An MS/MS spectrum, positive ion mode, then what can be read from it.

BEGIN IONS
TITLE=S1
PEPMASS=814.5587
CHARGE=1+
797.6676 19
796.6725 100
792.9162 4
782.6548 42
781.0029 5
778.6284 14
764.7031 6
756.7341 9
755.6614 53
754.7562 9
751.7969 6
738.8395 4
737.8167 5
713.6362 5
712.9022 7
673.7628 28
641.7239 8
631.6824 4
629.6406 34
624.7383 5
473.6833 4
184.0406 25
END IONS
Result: Ion formula probably C44H81NO10P+. Some main peaks are unassigned, so the spectrum may be mixed. Elutes at 2497 s.

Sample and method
Organism or sample type: Papio anubis
Instrument: LTQ Orbitrap Velos (Thermo Scientific)
Run details: material: fetal cardiac tissue
Project: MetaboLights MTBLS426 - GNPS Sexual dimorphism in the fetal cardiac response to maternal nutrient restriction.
